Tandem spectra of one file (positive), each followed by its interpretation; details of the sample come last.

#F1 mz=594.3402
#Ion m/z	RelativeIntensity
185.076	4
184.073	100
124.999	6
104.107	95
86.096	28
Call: Tentative composition C28H53NO10P+. This scan alone may not settle the call. (p = 0.72). RT 4.0 min.
Assigned peaks: m/z 86.096 C5H12N+; m/z 104.107 C5H14NO+; m/z 124.999 C2H6O4P+; m/z 184.073 C5H15NO4P+

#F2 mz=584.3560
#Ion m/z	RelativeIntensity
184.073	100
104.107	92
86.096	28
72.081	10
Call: Tentative formulas, best first: C27H55NO10P+ (score 0.15, explains 81%). Fragments with one fitting formula: 104.107 C5H14NO+, 86.096 C5H12N+, 72.081 C4H10N+. RT 4.1 min.

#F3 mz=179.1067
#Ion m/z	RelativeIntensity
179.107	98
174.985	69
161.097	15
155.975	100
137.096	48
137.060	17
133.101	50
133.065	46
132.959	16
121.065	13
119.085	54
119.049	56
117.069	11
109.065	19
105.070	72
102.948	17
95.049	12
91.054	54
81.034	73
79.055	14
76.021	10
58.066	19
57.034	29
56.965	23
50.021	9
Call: Ion formula C11H15O2+; adduct and structure open. (p = 0.99). RT 3.9 min.
Assigned peaks: m/z 57.034 C3H5O+ (loss of C8H10O); m/z 79.055 C6H7+ (loss of C5H8O2); m/z 81.034 C5H5O+ (loss of C6H10O); m/z 91.054 C7H7+ (loss of C4H8O2); m/z 95.049 C6H7O+ (loss of C5H8O); m/z 105.070 C8H9+ (loss of C3H6O2); m/z 109.065 C7H9O+ (loss of C4H6O); m/z 119.049 C8H7O+ (loss of C3H8O); m/z 119.085 C9H11+ (loss of C2H4O2); m/z 121.065 C8H9O+ (loss of C3H6O); m/z 133.065 C9H9O+ (loss of C2H6O); m/z 133.101 C10H13+ (loss of CH2O2); m/z 137.060 C8H9O2+ (loss of C3H6); m/z 137.096 C9H13O+ (loss of C2H2O); m/z 161.097 C11H13O+ (loss of H2O); m/z 179.107 C11H15O2+ (precursor)

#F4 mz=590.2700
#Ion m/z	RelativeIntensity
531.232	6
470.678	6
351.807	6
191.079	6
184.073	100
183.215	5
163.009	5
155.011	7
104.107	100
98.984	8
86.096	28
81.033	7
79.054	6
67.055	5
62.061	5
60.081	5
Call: Fragments with one fitting formula: 104.107 C5H14NO+, 86.096 C5H12N+, 81.033 C5H5O+, 79.054 C6H7+, 67.055 C5H7+. RT 4.0 min.

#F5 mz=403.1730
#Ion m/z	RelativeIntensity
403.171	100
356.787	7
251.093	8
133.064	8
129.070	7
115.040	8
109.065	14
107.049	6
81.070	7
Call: Tentative composition C20H28NaO7+. This scan alone may not settle the call. (p = 0.59). RT 4.0 min.
Assigned peaks: m/z 81.070 C6H9+; m/z 107.049 C7H7O+; m/z 109.065 C7H9O+; m/z 115.040 C5H7O3+; m/z 129.070 C10H9+; m/z 133.064 C9H9O+; m/z 403.171 C20H28NaO7+ (precursor)

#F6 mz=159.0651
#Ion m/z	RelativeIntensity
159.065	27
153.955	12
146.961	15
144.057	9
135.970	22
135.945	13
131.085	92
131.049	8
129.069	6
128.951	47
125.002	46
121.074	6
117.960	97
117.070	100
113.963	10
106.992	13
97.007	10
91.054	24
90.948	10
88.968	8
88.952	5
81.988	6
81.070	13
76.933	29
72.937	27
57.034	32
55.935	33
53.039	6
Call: Tentative composition C7H11O4+. This scan alone may not settle the call. Some main peaks are unassigned, so the spectrum may be mixed. RT 4.1 min.

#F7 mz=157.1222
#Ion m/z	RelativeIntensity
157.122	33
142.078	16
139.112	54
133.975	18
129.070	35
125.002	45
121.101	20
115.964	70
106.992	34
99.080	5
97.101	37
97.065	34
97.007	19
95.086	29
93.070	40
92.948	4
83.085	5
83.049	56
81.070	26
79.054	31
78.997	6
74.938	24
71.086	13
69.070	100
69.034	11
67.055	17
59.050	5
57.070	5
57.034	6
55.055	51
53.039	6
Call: Likely formula C9H16O2 ([M+H]+, ion C9H17O2+). (p = 0.72). RT 4.0 min.
Assigned peaks: m/z 53.039 C4H5+ (loss of C5H12O2); m/z 55.055 C4H7+ (loss of C5H10O2); m/z 57.034 C3H5O+ (loss of C6H12O); m/z 57.070 C4H9+ (loss of C5H8O2); m/z 59.050 C3H7O+ (loss of C6H10O); m/z 67.055 C5H7+ (loss of C4H10O2); m/z 69.034 C4H5O+ (loss of C5H12O); m/z 69.070 C5H9+ (loss of C4H8O2); m/z 71.086 C5H11+ (loss of C4H6O2); m/z 79.054 C6H7+ (loss of C3H10O2); m/z 81.070 C6H9+ (loss of C3H8O2); m/z 83.049 C5H7O+ (loss of C4H10O); m/z 83.085 C6H11+ (loss of C3H6O2); m/z 93.070 C7H9+ (loss of C2H8O2); m/z 95.086 C7H11+ (loss of C2H6O2); m/z 97.065 C6H9O+ (loss of C3H8O); m/z 97.101 C7H13+ (loss of C2H4O2); m/z 99.080 C6H11O+ (loss of C3H6O); m/z 121.101 C9H13+ (loss of 2 H2O); m/z 139.112 C9H15O+ (loss of H2O); m/z 157.122 C9H17O2+ (precursor)
Possible structures for C9H16O2 [M+H]+ (probability): Delta-nonalactone, CCCCC1CCCC(=O)O1: 0.10; not listed: 0.90

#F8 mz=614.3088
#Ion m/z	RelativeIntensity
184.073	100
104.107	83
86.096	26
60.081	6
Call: Tentative composition C30H49NO10P+. (p = 0.90). RT 3.9 min.
Assigned peaks: m/z 60.081 C3H10N+; m/z 86.096 C5H12N+; m/z 104.107 C5H14NO+; m/z 184.073 C5H15NO4P+

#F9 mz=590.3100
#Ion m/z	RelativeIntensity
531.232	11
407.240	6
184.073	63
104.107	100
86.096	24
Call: Fragments with one fitting formula: 104.107 C5H14NO+, 86.096 C5H12N+. RT 3.9 min.

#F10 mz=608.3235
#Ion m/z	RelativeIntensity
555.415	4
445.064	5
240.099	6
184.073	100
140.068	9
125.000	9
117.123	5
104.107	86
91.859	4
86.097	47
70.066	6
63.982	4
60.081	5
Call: Tentative formulas, best first: C26H51NNaO13+ (score 0.26, explains 77%). Fragments with one fitting formula: 104.107 C5H14NO+, 86.097 C5H12N+, 70.066 C4H8N+, 60.081 C3H10N+. RT 3.9 min.

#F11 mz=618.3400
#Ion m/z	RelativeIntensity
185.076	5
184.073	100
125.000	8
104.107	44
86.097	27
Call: Likely formula C30H52NO10P ([M+H]+, ion C30H53NO10P+). Likely class: Glycerophospholipids. (p = 0.74). RT 3.9 min.
Assigned peaks: m/z 86.097 C5H12N+; m/z 104.107 C5H14NO+; m/z 125.000 C2H6O4P+; m/z 184.073 C5H15NO4P+

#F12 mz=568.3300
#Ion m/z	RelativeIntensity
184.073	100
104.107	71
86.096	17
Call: Fragments with one fitting formula: 104.107 C5H14NO+, 86.096 C5H12N+. RT 3.9 min.

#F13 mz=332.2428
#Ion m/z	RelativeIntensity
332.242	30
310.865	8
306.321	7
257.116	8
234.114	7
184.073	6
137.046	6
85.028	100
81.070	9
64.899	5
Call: Tentative composition C17H34NO5+. (p = 0.50). RT 3.9 min.
Assigned peaks: m/z 81.070 C6H9+; m/z 85.028 C4H5O2+; m/z 332.242 C17H34NO5+ (precursor)

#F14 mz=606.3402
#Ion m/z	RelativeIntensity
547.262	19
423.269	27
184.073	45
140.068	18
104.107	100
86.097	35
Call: Fragments with one fitting formula: 104.107 C5H14NO+, 86.097 C5H12N+. RT 4.1 min.

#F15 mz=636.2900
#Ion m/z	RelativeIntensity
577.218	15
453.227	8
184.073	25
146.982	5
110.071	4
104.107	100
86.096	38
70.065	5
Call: Tentative composition C30H48NNaO10P+. Likely class: Glycerophospholipids. This ion alone may not settle the call. (p = 0.87). RT 3.9 min.
Assigned peaks: m/z 70.065 C4H8N+; m/z 86.096 C5H12N+; m/z 104.107 C5H14NO+; m/z 146.982 C2H5NaO4P+; m/z 453.227 C27H33O6+ (loss of C3H15NNaO4P); m/z 577.218 C27H39NaO10P+ (loss of C3H9N)

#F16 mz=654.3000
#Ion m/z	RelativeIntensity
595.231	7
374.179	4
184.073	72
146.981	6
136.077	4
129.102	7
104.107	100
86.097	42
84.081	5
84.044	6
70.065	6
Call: Fragments with one fitting formula: 129.102 C6H13N2O+, 104.107 C5H14NO+, 86.097 C5H12N+, 84.044 C4H6NO+, 70.065 C4H8N+. RT 3.9 min.

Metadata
Sample origin: Mus musculus
Instrument: Q Exactive
Preparation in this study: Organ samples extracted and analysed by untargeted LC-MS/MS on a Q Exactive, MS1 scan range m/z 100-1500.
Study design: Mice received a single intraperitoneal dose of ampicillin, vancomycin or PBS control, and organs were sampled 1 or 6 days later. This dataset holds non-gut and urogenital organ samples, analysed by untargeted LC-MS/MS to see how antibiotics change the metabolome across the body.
This injection: sex: female
Title: ABX 3D Mouse Plates 22-28
Tags: 3DMouse
MassIVE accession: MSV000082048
